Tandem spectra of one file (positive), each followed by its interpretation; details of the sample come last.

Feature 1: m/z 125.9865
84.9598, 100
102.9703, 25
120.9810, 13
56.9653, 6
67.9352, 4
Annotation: Reads as calcium adduct ion (CaC3H4NO2+). Estimated probability 0.65. Retention 0.1 min.

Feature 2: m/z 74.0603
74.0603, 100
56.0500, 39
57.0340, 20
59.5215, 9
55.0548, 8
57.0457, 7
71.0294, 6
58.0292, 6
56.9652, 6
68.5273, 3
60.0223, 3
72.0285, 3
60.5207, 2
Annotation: C3H8NO+; most likely C3H7NO as [M+H]+. No structure assigned. Estimated probability 0.97. Retention 0.1 min.
Assigned peaks: m/z 74.0603 precursor | m/z 58.0292 C2H4NO+ loss of CH4 | m/z 57.0340 C3H5O+ loss of NH3 | m/z 56.0500 C3H6N+ loss of H2O
Ranked candidates for C3H7NO [M+H]+: Aminoacetone, CC(=O)CN 0.38 | Propanamide, CCC(N)=O 0.04 | 3-Aminopropanal, NCCC=O 0.03 | something else 0.55

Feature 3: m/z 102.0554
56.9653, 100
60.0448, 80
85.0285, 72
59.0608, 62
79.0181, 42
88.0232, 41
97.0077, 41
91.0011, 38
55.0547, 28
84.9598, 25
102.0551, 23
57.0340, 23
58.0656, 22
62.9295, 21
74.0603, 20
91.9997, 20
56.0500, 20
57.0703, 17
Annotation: Composition C4H8NO2+; not identified further. Retention 0.1 min.

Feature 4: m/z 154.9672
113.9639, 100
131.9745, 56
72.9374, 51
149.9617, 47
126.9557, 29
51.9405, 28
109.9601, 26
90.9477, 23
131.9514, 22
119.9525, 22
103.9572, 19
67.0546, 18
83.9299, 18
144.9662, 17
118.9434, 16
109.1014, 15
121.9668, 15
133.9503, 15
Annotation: Reads as inorganic or metal-containing ion. Estimated probability 0.80. Retention 0.1 min.

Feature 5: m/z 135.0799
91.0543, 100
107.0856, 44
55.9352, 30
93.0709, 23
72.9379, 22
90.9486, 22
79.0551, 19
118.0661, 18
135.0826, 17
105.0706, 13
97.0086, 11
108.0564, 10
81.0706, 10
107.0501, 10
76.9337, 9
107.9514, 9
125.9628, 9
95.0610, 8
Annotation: Composition C9H11O+; not identified further. A better scan would help confirm this. Estimated probability 0.98. Retention 0.1 min.
Assigned peaks: m/z 108.0564 C7H8O+• | m/z 107.0856 C8H11+ loss of CO | m/z 107.0501 C7H7O+ loss of C2H4 | m/z 105.0706 C8H9+ loss of CH2O | m/z 93.0709 C7H9+ loss of C2H2O | m/z 91.0543 C7H7+ loss of C2H4O | m/z 81.0706 C6H9+ loss of C3H2O | m/z 79.0551 C6H7+ loss of C3H4O

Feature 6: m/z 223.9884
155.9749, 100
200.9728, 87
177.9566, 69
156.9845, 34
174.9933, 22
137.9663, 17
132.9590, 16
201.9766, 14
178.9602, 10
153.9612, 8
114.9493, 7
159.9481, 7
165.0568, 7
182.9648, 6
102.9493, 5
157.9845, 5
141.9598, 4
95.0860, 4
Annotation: Reads as inorganic or metal-containing ion. Estimated probability 0.80. Retention 0.1 min.

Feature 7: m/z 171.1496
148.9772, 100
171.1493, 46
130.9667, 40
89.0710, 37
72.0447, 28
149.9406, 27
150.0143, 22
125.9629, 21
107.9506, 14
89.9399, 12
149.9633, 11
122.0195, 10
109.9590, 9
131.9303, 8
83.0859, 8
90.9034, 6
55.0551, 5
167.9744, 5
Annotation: Best ion formula, uncertain: C9H19N2O+. Much of the strong signal is not assigned to this ion. Retention 0.1 min.

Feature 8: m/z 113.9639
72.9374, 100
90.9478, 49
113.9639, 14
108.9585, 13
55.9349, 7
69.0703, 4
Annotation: Reads as iron adduct ion (FeC2H4NO+). Estimated probability 0.97. Retention 0.1 min.

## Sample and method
MS platform: Q-Exactive
Run type: blank
Method: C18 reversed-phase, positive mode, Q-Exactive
Data set: Mouse Blood Metabolites
